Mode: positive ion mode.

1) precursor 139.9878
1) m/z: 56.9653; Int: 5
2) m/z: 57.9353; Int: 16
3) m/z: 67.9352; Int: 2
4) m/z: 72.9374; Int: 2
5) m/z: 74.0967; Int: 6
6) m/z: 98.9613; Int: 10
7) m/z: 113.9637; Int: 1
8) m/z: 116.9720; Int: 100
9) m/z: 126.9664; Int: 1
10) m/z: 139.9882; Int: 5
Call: Likely inorganic or metal-containing ion. A better scan would help confirm this. Confidence 0.78. Retention time: 281 s.

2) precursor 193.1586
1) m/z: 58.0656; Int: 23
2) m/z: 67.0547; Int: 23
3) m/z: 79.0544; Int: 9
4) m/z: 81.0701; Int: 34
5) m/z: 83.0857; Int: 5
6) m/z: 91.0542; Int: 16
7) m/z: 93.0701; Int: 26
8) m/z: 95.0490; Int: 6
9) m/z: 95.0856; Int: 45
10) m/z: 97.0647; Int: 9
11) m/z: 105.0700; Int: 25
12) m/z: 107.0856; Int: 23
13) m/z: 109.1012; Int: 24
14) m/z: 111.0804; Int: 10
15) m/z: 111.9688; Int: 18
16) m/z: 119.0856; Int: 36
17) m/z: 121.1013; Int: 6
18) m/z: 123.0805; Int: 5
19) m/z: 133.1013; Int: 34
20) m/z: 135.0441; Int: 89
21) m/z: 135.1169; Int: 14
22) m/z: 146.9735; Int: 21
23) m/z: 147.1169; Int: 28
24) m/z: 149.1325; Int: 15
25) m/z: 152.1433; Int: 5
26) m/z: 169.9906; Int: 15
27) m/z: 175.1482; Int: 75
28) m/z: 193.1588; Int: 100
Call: C13H21O+; most likely C13H20O as [M+H]+. No structure assigned. Confidence 0.80. Retention time: 281 s.
Annotated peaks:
- 193.1588 C13H21O+ precursor
- 175.1482 C13H19+ (H2O lost)
- 149.1325 C11H17+ (C2H4O lost)
- 147.1169 C11H15+ (C2H6O lost)
- 135.1169 C10H15+ (C3H6O lost)
- 133.1013 C10H13+ (C3H8O lost)
- 123.0805 C8H11O+ (C5H10 lost)
- 121.1013 C9H13+ (C4H8O lost)
- 119.0856 C9H11+ (C4H10O lost)
- 111.0804 C7H11O+ (C6H10 lost)
- 109.1012 C8H13+ (C5H8O lost)
- 107.0856 C8H11+ (C5H10O lost)
- 105.0700 C8H9+ (C5H12O lost)
- 97.0647 C6H9O+ (C7H12 lost)
- 95.0856 C7H11+ (C6H10O lost)
- 95.0490 C6H7O+ (C7H14 lost)
- 93.0701 C7H9+
- 91.0542 C7H7+
- 83.0857 C6H11+
- 81.0701 C6H9+
- 79.0544 C6H7+
- 67.0547 C5H7+

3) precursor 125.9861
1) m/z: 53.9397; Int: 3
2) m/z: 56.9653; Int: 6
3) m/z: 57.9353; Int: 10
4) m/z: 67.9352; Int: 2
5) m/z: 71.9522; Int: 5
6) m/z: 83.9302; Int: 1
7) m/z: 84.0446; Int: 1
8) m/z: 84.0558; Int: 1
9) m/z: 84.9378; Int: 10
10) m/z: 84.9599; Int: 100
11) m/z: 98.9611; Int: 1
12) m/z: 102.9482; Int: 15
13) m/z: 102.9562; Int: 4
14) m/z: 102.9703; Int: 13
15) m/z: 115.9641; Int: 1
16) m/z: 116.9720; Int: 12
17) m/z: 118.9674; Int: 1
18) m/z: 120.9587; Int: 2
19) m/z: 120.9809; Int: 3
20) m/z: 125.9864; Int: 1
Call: Likely inorganic or metal-containing ion. Confidence 0.80. Retention time: 281 s.

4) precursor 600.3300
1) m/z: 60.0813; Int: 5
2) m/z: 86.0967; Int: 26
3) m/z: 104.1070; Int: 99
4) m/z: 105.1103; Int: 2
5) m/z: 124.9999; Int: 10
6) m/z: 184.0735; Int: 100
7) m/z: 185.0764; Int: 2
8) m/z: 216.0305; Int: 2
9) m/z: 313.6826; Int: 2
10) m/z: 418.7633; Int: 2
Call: C30H51NO9P+; most likely C30H50NO9P as [M+H]+. No structure assigned. Likely class: Glycerophospholipids. Confidence 0.73. Retention time: 282 s.
Annotated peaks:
- 184.0735 C5H15NO4P+
- 124.9999 C2H6O4P+
- 104.1070 C5H14NO+
- 86.0967 C5H12N+
- 60.0813 C3H10N+

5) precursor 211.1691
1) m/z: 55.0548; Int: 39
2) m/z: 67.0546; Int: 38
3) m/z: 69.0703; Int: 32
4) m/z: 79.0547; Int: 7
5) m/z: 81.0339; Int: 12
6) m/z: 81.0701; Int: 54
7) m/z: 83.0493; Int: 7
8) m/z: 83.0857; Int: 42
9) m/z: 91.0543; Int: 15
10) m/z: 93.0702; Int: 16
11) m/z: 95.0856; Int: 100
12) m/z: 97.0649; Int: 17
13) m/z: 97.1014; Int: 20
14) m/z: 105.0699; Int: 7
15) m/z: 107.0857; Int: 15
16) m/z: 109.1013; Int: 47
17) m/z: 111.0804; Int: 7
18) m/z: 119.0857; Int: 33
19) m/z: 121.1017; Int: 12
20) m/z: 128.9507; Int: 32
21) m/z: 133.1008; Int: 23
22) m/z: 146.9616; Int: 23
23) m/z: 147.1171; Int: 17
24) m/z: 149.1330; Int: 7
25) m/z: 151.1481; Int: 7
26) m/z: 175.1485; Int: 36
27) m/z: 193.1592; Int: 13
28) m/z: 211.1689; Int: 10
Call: Likely the lipid FA 13:1;O (C13H24O3, [M+H-H2O]+). Confidence 0.73. Retention time: 282 s.
Annotated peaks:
- 211.1689 C13H23O2+ precursor
- 193.1592 C13H21O+ (H2O lost)
- 175.1485 C13H19+ (2 H2O lost)
- 151.1481 C11H19+ (C2H4O2 lost)
- 149.1330 C11H17+ (C2H6O2 lost)
- 147.1171 C11H15+ (C2H8O2 lost)
- 133.1008 C10H13+ (C3H10O2 lost)
- 121.1017 C9H13+ (C4H10O2 lost)
- 111.0804 C7H11O+
- 109.1013 C8H13+
- 107.0857 C8H11+
- 105.0699 C8H9+
- 97.1014 C7H13+
- 97.0649 C6H9O+
- 95.0856 C7H11+
- 93.0702 C7H9+
- 91.0543 C7H7+
- 83.0857 C6H11+
- 83.0493 C5H7O+
- 81.0701 C6H9+
- 81.0339 C5H5O+
- 79.0547 C6H7+
- 69.0703 C5H9+
- 67.0546 C5H7+
- 55.0548 C4H7+

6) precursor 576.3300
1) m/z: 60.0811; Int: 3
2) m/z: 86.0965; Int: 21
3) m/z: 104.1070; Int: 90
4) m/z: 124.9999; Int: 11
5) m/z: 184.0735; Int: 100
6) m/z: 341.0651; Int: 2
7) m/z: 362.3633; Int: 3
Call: C28H51NO9P+; most likely C28H50NO9P as [M+H]+. No structure assigned. Likely class: Glycerophospholipids. Confidence 0.98. Retention time: 282 s.
Annotated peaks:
- 184.0735 C5H15NO4P+
- 124.9999 C2H6O4P+
- 104.1070 C5H14NO+
- 86.0965 C5H12N+

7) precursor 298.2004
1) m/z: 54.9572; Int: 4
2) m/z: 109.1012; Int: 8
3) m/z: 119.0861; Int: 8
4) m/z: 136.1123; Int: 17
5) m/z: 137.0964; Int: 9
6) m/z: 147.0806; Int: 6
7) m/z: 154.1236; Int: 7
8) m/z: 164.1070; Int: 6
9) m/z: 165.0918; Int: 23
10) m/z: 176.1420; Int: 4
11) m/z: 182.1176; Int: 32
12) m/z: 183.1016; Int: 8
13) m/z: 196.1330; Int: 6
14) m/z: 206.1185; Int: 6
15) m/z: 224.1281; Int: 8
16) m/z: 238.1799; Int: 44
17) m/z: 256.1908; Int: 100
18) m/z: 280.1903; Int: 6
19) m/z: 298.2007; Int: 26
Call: Tentative composition C16H28NO4+. Confidence 0.81. Retention time: 284 s.
Annotated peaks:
- 298.2007 C16H28NO4+ precursor
- 280.1903 C16H26NO3+ (H2O lost)
- 256.1908 C14H26NO3+ (C2H2O lost)
- 238.1799 C14H24NO2+ (C2H4O2 lost)
- 224.1281 C12H18NO3+ (C4H10O lost)
- 196.1330 C11H18NO2+
- 183.1016 C10H15O3+
- 182.1176 C10H16NO2+
- 165.0918 C10H13O2+
- 164.1070 C10H14NO+
- 154.1236 C9H16NO+
- 147.0806 C10H11O+
- 137.0964 C9H13O+
- 136.1123 C9H14N+
- 119.0861 C9H11+
- 109.1012 C8H13+

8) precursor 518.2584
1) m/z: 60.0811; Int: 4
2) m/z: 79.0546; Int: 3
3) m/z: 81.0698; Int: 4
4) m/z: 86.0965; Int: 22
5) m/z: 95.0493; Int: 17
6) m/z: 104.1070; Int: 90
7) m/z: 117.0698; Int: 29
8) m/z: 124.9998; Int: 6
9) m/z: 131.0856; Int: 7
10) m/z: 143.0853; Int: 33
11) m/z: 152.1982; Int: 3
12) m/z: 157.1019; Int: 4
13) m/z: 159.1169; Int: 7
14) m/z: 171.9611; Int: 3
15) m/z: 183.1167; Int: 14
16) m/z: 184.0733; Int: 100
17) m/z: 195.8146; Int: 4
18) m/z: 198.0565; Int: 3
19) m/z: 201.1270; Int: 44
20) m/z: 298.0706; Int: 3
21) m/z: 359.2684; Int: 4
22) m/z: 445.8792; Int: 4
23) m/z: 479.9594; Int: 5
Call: Small ions: 159.1169 C12H15+, 143.0853 C11H11+, 131.0856 C10H11+, 117.0698 C9H9+, 104.1070 C5H14NO+, 95.0493 C6H7O+, 86.0965 C5H12N+. No formula scored well. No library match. Retention time: 284 s.

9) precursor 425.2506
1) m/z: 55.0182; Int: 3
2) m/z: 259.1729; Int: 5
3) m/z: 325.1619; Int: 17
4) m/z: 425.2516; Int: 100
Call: Tentative composition C21H38NaO7+. Confidence 0.77. Retention time: 287 s.
Annotated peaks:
- 425.2516 C21H38NaO7+ precursor
- 325.1619 C15H26NaO6+
- 55.0182 C3H3O+

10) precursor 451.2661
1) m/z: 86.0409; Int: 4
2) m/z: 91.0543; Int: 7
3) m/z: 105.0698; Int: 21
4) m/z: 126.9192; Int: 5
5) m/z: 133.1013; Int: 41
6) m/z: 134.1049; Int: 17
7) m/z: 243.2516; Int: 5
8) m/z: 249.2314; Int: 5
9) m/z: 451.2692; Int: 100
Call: Tentative composition C23H40NaO7+. This ion alone may not settle the call. Confidence 0.73. Retention time: 287 s.
Annotated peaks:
- 451.2692 C23H40NaO7+ precursor
- 133.1013 C10H13+
- 105.0698 C8H9+
- 91.0543 C7H7+

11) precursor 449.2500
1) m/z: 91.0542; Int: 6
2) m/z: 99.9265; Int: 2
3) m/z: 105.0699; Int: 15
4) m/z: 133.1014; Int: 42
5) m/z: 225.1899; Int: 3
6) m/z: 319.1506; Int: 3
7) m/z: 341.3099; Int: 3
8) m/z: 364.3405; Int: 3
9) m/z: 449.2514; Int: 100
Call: Tentative composition C23H38NaO7+. A better scan would help confirm this. Confidence 0.69. Retention time: 288 s.
Annotated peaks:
- 449.2514 C23H38NaO7+ precursor
- 319.1506 C16H24NaO5+
- 133.1014 C10H13+
- 105.0699 C8H9+
- 91.0542 C7H7+

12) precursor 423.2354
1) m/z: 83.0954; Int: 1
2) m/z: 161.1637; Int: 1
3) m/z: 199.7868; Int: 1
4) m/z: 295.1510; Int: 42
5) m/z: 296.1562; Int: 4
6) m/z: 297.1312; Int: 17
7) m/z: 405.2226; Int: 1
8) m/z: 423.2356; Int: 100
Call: Tentative composition C21H36NaO7+. Confidence 0.82. Retention time: 288 s.
Annotated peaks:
- 423.2356 C21H36NaO7+ precursor
- 297.1312 C13H22NaO6+
- 295.1510 C14H24NaO5+

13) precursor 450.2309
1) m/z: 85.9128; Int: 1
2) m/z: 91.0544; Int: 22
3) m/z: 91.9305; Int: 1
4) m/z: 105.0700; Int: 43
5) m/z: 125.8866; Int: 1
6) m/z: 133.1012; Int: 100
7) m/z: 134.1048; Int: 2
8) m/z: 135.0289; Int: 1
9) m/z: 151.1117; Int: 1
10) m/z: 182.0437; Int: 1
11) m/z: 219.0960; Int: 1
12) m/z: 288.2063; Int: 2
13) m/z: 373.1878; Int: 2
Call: Small ions: 133.1012 C10H13+, 105.0700 C8H9+, 91.0544 C7H7+. No formula scored well. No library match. Retention time: 289 s.

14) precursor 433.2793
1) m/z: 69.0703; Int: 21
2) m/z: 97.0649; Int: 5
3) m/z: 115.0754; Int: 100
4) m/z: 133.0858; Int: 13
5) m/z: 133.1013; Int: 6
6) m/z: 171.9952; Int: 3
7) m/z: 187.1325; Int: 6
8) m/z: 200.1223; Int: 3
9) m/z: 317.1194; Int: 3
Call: Ranked ion formulas (unconfirmed): C22H41O8+ (score 0.85, explains 82%). If right, neutral C22H40O8, [M+H]+. Under C22H41O8+: main product ions: 187.1325 C10H19O3+, 133.1013 C10H13+, 133.0858 C6H13O3+, 115.0754 C6H11O2+, 97.0649 C6H9O+, 69.0703 C5H9+. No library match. Retention time: 289 s.

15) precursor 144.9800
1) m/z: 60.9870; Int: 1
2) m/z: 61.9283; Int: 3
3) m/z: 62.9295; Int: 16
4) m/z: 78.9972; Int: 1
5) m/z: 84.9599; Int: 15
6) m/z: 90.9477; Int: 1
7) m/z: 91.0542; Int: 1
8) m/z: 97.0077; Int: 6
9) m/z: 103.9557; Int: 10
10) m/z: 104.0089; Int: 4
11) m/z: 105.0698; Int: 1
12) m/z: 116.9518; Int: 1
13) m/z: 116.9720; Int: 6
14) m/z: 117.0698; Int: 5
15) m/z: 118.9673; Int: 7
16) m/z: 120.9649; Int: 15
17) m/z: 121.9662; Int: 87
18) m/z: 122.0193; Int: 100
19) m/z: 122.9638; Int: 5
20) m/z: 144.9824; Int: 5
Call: Likely inorganic or metal-containing ion. Confidence 0.80. Retention time: 290 s.

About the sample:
Organism or sample type: Mus musculus
MS platform: Q Exactive
Preparation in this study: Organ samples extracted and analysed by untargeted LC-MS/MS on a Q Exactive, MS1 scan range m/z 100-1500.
Sex: female
Material: heart
Data set: ABX 3D Mouse Plates 22-28
Tags: 3DMouse
Accession: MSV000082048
